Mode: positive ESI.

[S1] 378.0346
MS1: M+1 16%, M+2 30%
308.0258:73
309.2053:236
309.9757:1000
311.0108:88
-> Likely inorganic or metal-containing ion. (p = 0.80). Observed at 35.9 min. CE 35.

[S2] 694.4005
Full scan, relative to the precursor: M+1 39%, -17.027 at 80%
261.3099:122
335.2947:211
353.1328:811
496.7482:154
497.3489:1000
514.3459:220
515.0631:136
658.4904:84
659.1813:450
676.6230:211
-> Best ion formula, uncertain: C33H60NO14+. This ion alone may not settle the call. (p = 0.76). Observed at 36.5 min. CE 35.
Annotated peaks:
497.3489 = C28H49O7+
353.1328 = C28H17+
335.2947 = C22H39O2+

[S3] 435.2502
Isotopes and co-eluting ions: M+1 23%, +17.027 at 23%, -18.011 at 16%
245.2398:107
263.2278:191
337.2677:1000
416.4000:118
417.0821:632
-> Best ion formula, uncertain: C21H40O7P+. Much of the strong signal is not assigned to this ion. Observed at 35.9 min. CE 35.

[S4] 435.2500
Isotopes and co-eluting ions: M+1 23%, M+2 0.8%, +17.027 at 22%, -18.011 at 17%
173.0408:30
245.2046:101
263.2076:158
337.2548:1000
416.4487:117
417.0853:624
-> Best ion formula, uncertain: C21H40O7P+. A better scan would help confirm this. Much of the strong signal is not assigned to this ion. Observed at 35.9 min. CE 35.

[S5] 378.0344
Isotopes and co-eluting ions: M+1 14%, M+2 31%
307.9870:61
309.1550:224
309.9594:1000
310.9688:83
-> Likely inorganic or metal-containing ion. (p = 0.80). Observed at 37.2 min. CE 35.

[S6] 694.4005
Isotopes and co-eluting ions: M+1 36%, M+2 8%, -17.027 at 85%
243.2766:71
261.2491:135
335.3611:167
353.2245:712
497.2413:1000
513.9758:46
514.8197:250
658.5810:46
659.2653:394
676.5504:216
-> Best ion formula, uncertain: C33H60NO14+. This ion alone may not settle the call. Much of the strong signal is not assigned to this ion. Observed at 36.5 min. CE 35.

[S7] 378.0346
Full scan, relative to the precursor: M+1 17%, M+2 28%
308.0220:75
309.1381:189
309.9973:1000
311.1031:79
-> Likely inorganic or metal-containing ion. A better scan would help confirm this. (p = 0.78). Observed at 37.2 min. CE 35.

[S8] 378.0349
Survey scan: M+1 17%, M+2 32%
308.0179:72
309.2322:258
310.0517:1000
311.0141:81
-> Likely inorganic or metal-containing ion. A better scan would help confirm this. (p = 0.78). Observed at 36.5 min. CE 35.

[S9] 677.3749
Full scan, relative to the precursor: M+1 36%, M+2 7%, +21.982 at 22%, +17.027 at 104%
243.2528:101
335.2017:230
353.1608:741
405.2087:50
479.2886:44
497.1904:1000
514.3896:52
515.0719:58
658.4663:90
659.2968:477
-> Best ion formula, uncertain: C33H57O14+. A better scan would help confirm this. (p = 0.77). Observed at 36.5 min. CE 35.
Annotated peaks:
497.1904 = C20H33O14+
479.2886 = C23H43O10+
405.2087 = C19H33O9+
353.1608 = C18H25O7+
335.2017 = C23H27O2+

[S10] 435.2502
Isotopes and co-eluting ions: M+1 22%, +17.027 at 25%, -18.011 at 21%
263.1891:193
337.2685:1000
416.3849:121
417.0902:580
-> Best ion formula, uncertain: C21H40O7P+. A better scan would help confirm this. Much of the strong signal is not assigned to this ion. Observed at 35.9 min. CE 35.

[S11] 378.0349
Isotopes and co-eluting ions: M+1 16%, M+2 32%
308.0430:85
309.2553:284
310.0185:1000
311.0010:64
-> Likely inorganic or metal-containing ion. A better scan would help confirm this. (p = 0.78). Observed at 36.6 min. CE 35.

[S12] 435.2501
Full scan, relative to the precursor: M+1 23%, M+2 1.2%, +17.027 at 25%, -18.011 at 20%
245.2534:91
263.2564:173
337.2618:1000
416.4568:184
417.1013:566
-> Best ion formula, uncertain: C21H40O7P+. A better scan would help confirm this. Observed at 36.0 min. CE 35.

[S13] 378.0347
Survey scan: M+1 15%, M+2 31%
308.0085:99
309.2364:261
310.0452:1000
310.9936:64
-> Likely inorganic or metal-containing ion. A better scan would help confirm this. (p = 0.78). Observed at 35.8 min. CE 35.

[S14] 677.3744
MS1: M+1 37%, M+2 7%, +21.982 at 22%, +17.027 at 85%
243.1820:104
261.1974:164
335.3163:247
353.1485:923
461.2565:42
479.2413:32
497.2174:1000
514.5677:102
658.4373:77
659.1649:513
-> Best ion formula, uncertain: C33H57O14+. A better scan would help confirm this. Much of the strong signal is not assigned to this ion. Observed at 36.4 min. CE 35.

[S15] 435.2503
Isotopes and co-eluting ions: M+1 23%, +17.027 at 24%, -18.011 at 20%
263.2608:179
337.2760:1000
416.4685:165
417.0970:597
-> Likely the lipid LPA 18:2 (C21H39O7P, [M+H]+). (p = 0.71). Observed at 35.9 min. CE 35.
Annotated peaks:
337.2760 = C21H37O3+

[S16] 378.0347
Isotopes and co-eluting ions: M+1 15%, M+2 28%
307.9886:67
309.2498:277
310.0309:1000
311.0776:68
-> Likely inorganic or metal-containing ion. A better scan would help confirm this. (p = 0.78). Observed at 36.1 min. CE 35.

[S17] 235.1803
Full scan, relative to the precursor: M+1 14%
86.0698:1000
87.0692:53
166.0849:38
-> Best ion formula, uncertain: C14H23N2O+. Much of the strong signal is not assigned to this ion. Observed at 35.9 min. CE 35.

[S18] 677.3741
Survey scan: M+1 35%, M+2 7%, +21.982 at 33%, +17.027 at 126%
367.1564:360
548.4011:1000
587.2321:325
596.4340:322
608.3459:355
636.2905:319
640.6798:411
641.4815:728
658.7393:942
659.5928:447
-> Best ion formula, uncertain: C33H57O14+. A better scan would help confirm this. Much of the strong signal is not assigned to this ion. Observed at 36.6 min. CE 35.

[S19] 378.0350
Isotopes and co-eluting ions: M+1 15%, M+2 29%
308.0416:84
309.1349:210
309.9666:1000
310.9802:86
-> Likely inorganic or metal-containing ion. (p = 0.65). Observed at 36.7 min. CE 35.

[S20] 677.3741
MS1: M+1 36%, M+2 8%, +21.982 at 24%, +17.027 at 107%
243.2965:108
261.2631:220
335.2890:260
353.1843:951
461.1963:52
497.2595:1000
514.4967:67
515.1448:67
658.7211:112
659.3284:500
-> Best ion formula, uncertain: C33H57O14+. A better scan would help confirm this. Much of the strong signal is not assigned to this ion. Observed at 36.4 min. CE 35.

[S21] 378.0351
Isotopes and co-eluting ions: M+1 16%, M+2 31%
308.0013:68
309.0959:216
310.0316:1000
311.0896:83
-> Likely inorganic or metal-containing ion. A better scan would help confirm this. (p = 0.78). Observed at 36.6 min. CE 35.

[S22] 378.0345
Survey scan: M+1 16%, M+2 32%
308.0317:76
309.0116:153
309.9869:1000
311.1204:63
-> Likely inorganic or metal-containing ion. A better scan would help confirm this. (p = 0.78). Observed at 35.9 min. CE 35.

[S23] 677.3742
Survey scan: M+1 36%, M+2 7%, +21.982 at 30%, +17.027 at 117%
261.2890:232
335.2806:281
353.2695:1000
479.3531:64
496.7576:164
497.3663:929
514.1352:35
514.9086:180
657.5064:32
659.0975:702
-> Best ion formula, uncertain: C33H57O14+. (p = 0.78). Observed at 36.5 min. CE 35.
Annotated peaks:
353.2695 = C21H37O4+
335.2806 = C18H39O5+

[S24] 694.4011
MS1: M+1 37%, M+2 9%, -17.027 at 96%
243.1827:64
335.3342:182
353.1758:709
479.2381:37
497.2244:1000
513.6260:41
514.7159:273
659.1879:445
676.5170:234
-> Best ion formula, uncertain: C33H60NO14+. This ion alone may not settle the call. (p = 0.77). Observed at 36.5 min. CE 35.
Annotated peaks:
497.2244 = C21H37O13+
353.1758 = C22H25O4+

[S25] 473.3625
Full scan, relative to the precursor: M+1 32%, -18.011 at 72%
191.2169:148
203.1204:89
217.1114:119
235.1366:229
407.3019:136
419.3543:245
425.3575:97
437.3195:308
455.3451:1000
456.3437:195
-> Best ion formula, uncertain: C30H49O4+. Observed at 36.2 min. CE 35.

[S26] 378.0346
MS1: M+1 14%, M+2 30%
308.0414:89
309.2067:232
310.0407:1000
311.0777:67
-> Likely inorganic or metal-containing ion. A better scan would help confirm this. (p = 0.78). Observed at 35.9 min. CE 35.

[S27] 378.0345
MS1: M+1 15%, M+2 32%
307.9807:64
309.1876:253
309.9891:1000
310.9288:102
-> Likely inorganic or metal-containing ion. A better scan would help confirm this. (p = 0.78). Observed at 36.0 min. CE 35.

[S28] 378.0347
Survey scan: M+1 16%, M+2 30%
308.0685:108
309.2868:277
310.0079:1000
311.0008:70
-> Likely inorganic or metal-containing ion. A better scan would help confirm this. (p = 0.78). Observed at 36.8 min. CE 35.

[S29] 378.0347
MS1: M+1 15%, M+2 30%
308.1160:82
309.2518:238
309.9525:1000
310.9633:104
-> Likely inorganic or metal-containing ion. (p = 0.80). Observed at 36.1 min. CE 35.

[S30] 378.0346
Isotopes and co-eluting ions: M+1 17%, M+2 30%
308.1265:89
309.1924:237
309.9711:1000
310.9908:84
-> Likely inorganic or metal-containing ion. (p = 0.80). Observed at 36.0 min. CE 35.

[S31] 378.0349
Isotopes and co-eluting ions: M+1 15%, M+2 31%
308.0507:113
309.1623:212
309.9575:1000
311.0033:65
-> Likely inorganic or metal-containing ion. A better scan would help confirm this. (p = 0.78). Observed at 36.5 min. CE 35.

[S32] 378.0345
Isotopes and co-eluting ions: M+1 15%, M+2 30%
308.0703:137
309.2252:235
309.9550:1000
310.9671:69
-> Likely inorganic or metal-containing ion. A better scan would help confirm this. (p = 0.78). Observed at 36.0 min. CE 35.

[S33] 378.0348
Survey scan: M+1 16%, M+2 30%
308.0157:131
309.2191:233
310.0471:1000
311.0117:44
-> Likely inorganic or metal-containing ion. A better scan would help confirm this. (p = 0.78). Observed at 36.7 min. CE 35.

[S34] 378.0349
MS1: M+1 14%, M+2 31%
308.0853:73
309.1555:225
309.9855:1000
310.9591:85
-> Likely inorganic or metal-containing ion. A better scan would help confirm this. (p = 0.78). Observed at 36.8 min. CE 35.

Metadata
Listed for the study as a whole: Jatropha curcas, blank sample
Instrument: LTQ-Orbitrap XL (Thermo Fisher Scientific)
Sample: organism: Jatropha curcas; isolate: KDRI2022_SE15_JC0001; tissue: fruit; dev stage: stage 1 (female flower-buds)
Study: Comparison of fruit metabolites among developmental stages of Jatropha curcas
